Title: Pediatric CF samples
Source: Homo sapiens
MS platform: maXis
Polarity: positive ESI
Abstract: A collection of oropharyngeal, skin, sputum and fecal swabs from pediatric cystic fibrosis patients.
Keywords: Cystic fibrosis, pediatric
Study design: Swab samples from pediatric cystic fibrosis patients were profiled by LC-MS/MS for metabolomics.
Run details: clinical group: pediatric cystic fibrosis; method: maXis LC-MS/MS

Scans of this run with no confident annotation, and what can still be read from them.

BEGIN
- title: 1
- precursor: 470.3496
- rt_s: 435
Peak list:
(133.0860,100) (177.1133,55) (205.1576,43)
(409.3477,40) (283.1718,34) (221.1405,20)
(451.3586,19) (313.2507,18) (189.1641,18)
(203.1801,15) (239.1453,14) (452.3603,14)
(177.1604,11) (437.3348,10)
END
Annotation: Fragments with one fitting formula: 133.0860 C6H13O3+. Often a marker: 133.0860 (polyethylene glycol unit); isomers are possible.

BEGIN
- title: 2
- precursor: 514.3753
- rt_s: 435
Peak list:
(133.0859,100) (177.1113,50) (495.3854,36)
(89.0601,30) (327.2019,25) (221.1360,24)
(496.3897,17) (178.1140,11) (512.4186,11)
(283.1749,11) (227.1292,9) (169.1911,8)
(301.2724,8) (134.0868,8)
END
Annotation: Fragments with one fitting formula: 133.0859 C6H13O3+, 89.0601 C4H9O2+. Often a marker: 133.0859 (polyethylene glycol unit), 89.0601 (polyethylene glycol unit); isomers are possible.

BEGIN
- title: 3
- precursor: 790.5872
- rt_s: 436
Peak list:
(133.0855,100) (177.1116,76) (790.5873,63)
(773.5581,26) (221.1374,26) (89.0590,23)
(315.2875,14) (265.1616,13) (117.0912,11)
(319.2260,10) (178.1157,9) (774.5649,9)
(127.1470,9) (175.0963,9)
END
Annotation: Fragment formulas: 773.5581 C39H81O14+, 315.2875 C19H39O3+, 221.1374 C10H21O5+, 177.1116 C8H17O4+, 133.0855 C6H13O3+, 89.0590 C4H9O2+. Tentative composition C39H84NO14+.
Chance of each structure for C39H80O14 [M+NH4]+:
0.22 CCCCCCCCCCCCCOCCOCCOCCOCCOCCOCCOCCOCCOCCOCCOCCOCCOCCO
0.04 CC(C)CCCCCCCCCCOCCOCCOCCOCCOCCOCCOCCOCCOCCOCCOCCOCCOCCO
0.74 other

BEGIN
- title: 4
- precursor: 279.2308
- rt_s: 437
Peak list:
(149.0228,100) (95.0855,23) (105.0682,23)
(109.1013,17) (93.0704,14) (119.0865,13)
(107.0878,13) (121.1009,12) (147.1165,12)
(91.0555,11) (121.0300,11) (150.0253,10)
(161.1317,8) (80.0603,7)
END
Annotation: Peaks explained: 109.1013 C8H13+, 95.0855 C7H11+. Composition C18H31O2+; not identified further. Some main peaks are unassigned, so the spectrum may be mixed.

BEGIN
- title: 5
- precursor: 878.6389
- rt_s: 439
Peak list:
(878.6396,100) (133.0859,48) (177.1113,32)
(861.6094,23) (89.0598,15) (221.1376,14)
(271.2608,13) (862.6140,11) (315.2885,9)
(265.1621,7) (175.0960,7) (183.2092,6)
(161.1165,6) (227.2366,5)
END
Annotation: Fragments: 861.6094 C43H89O16+, 315.2885 C19H39O3+, 221.1376 C10H21O5+, 177.1113 C8H17O4+, 133.0859 C6H13O3+, 89.0598 C4H9O2+. Likely formula C43H88O16 ([M+NH4]+, ion C43H92NO16+).
Chance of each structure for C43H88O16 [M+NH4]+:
0.42 CCCCCCCCCCCCCOCCOCCOCCOCCOCCOCCOCCOCCOCCOCCOCCOCCOCCOCCOCCO
0.07 CC(C)CCCCCCCCCCOCCOCCOCCOCCOCCOCCOCCOCCOCCOCCOCCOCCOCCOCCOCCO
0.51 other

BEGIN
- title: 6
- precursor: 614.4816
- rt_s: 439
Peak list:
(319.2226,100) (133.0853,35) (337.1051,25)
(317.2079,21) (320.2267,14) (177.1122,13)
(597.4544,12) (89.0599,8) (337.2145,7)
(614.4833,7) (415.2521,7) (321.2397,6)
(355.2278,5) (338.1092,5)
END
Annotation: Precursor loses NH3 to 597.4544. Composition C31H68NO10+; not identified further. A better scan would help confirm this. Some main peaks are unassigned, so the spectrum may be mixed.

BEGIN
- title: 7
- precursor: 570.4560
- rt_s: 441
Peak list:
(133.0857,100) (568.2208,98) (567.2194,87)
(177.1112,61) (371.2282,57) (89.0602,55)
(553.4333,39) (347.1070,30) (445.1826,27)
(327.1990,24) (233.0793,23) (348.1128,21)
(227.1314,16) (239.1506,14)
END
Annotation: Likely formula C29H60O9 ([M+NH4]+, ion C29H64NO9+).

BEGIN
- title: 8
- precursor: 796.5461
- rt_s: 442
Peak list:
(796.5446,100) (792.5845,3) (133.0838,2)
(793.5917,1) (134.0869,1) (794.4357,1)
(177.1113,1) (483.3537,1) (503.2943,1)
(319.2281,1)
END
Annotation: Tentative composition C44H79NO9P+. A better scan would help confirm this.

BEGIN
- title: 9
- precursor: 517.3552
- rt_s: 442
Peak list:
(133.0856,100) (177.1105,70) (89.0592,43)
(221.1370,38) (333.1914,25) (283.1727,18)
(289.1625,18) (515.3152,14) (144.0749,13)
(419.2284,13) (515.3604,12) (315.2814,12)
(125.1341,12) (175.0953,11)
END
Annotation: Fragments with one fitting formula: 133.0856 C6H13O3+, 89.0592 C4H9O2+. Often a marker: 133.0856 (polyethylene glycol unit), 89.0592 (polyethylene glycol unit); isomers are possible.

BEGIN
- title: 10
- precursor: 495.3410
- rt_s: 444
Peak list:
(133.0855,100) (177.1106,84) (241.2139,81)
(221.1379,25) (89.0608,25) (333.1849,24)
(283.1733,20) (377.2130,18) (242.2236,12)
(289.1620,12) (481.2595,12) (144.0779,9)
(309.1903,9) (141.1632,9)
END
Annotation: Fragments with one fitting formula: 141.1632 C10H21+.

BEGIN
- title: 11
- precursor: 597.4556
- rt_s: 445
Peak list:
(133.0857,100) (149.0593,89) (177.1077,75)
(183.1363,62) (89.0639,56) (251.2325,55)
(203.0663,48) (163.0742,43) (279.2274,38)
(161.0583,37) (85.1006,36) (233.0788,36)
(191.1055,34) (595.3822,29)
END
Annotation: Tentative composition C31H65O10+. A better scan would help confirm this.

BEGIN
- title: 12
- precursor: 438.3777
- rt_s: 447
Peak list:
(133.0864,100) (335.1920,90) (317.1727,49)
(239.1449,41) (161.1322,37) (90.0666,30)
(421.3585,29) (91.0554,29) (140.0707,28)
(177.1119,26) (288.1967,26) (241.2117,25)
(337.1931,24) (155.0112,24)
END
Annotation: Tentative composition C23H52NO6+. A better scan would help confirm this. Some main peaks are unassigned, so the spectrum may be mixed.

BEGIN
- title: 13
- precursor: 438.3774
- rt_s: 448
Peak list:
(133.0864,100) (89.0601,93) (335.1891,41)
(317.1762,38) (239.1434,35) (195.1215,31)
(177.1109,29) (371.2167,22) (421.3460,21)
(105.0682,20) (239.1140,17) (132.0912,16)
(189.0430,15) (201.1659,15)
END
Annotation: Likely formula C23H48O6 ([M+NH4]+, ion C23H52NO6+). Some main peaks are unassigned, so the spectrum may be mixed.

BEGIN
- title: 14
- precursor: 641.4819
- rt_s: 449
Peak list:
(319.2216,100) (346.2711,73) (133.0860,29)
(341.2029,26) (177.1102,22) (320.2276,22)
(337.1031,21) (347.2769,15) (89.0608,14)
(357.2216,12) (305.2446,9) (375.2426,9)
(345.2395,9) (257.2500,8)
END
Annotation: Tentative composition C33H69O11+. A better scan would help confirm this. Some main peaks are unassigned, so the spectrum may be mixed.

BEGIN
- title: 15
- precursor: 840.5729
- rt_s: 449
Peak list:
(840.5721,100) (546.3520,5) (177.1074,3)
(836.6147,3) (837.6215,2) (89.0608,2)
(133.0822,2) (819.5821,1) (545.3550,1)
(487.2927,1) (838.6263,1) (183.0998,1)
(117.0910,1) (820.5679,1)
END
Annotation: Precursor loses HF to 820.5679. Fragments with one fitting formula: 117.0910 C6H13O2+.

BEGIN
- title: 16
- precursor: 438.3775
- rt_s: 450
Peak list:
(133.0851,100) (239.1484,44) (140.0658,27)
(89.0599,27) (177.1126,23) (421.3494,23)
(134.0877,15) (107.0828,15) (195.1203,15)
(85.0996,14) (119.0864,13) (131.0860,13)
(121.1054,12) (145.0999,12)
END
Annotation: Tentative composition C23H52NO6+. Likely class: Organooxygen compounds.
Chance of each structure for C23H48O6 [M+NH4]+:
0.38 2-[2-[2-[2-(2-tridecoxyethoxy)ethoxy]ethoxy]ethoxy]ethanol, CCCCCCCCCCCCCOCCOCCOCCOCCOCCO
0.62 other

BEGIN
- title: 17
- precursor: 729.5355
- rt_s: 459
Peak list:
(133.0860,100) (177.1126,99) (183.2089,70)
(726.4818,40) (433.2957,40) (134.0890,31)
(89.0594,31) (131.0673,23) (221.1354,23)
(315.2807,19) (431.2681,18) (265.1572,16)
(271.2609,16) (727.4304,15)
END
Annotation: Tentative composition C37H77O13+. A better scan would help confirm this.

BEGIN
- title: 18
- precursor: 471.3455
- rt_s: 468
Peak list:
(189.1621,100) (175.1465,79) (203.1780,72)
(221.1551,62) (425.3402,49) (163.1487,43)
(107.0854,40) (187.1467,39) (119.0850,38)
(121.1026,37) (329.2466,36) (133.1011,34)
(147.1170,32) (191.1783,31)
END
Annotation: Precursor loses CH2O2 to 425.3402. Composition C30H47O4+; not identified further. A better scan would help confirm this.

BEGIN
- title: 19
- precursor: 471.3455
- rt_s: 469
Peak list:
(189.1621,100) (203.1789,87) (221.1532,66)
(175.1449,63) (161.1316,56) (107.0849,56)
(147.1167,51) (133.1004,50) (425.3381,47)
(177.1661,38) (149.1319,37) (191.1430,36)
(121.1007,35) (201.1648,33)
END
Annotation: Likely formula C30H46O4 ([M+H]+, ion C30H47O4+).

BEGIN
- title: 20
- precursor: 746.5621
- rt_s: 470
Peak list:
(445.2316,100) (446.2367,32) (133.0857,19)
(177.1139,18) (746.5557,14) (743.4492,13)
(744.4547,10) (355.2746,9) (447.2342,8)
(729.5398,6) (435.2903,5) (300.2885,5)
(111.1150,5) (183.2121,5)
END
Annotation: Tentative composition C37H80NO13+. Some main peaks are unassigned, so the spectrum may be mixed.

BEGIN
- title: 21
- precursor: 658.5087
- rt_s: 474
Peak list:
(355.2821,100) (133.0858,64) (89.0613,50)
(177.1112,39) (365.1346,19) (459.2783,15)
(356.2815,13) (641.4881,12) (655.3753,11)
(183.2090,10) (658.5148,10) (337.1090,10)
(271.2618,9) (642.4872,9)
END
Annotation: Fragments: 355.2821 C21H39O4+, 133.0858 C6H13O3+. Likely formula C33H68O11 ([M+NH4]+, ion C33H72NO11+).
Chance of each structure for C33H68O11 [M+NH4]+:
0.14 C13-Alcohol-10-ethoxylate, CCCCCCCCCCCCCOCCOCCOCCOCCOCCOCCOCCOCCOCCOCCO
0.86 other

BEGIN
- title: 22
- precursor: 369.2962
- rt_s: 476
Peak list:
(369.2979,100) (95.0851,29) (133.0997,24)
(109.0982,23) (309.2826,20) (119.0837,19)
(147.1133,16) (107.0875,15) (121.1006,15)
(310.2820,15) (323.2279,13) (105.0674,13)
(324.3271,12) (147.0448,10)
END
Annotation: Fragments with one fitting formula: 121.1006 C9H13+, 95.0851 C7H11+.

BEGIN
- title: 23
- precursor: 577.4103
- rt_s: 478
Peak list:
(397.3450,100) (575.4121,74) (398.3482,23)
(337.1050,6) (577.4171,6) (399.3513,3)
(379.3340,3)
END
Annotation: Tentative composition C34H57O7+. A better scan would help confirm this.
Chance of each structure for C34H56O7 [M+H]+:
0.11 CC1CCC2(CC3CC4C5CCC6CC(OC7OC(CO)C(O)C(O)C7O)CCC6(C)C5CCC4(C)C3C2C)OC1
0.08 CC(C)C(C)CCC(C)C1CCC2C3CC=C4CC(OC5OC(CO)C(O)C(O)C5O)CCC4(C)C3C(=O)CC12C
0.81 other

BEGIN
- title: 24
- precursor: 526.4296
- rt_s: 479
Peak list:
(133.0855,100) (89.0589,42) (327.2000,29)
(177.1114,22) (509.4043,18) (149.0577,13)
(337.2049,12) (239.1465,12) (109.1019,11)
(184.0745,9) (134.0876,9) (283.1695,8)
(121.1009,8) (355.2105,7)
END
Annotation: Precursor loses NH3 to 509.4043. Assigned ions: 509.4043 C27H57O8+, 327.2000 C14H31O8+. Tentative composition C27H60NO8+. Likely class: Organooxygen compounds.

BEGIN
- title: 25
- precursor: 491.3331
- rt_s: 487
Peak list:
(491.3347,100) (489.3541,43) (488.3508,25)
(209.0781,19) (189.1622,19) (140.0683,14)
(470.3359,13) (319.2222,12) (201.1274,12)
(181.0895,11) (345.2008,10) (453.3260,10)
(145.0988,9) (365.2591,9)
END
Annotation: Unknown.

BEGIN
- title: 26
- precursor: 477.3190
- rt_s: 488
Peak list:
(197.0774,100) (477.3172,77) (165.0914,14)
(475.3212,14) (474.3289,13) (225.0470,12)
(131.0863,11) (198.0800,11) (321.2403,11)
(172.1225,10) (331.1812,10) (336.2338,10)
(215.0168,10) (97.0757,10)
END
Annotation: Fragments with one fitting formula: 165.0914 C10H13O2+, 97.0757 C5H9N2+.

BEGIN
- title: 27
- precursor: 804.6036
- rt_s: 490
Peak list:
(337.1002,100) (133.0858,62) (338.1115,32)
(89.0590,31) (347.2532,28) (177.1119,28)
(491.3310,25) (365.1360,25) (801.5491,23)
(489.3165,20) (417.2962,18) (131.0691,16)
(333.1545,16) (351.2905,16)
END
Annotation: Fragments with one fitting formula: 133.0858 C6H13O3+, 89.0590 C4H9O2+. Often a marker: 133.0858 (polyethylene glycol unit), 89.0590 (polyethylene glycol unit); isomers are possible.

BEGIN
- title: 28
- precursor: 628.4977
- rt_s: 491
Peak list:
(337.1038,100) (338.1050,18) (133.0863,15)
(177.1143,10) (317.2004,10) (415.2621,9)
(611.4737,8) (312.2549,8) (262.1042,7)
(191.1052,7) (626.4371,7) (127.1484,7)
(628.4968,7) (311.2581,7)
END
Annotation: Composition C32H70NO10+; not identified further. A better scan would help confirm this.

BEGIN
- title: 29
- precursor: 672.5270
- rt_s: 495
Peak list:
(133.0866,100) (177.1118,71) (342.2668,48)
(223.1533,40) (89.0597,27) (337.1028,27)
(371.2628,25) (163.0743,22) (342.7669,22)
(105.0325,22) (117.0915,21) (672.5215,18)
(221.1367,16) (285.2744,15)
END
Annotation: Tentative composition C34H74NO11+. A better scan would help confirm this.
Chance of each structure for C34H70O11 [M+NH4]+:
0.27 CCCCCCCCCCCCCCOCCOCCOCCOCCOCCOCCOCCOCCOCCOCCO
0.04 CCCCCCCOCCOCCOCCOCCOCCOCCOCCOCCOCCOCCOCCCCCCC
0.03 CCCCCCCCOCCOCCOCCOCCOCCOCCOCCOCCOCCOCCOCCCCCC
0.66 other
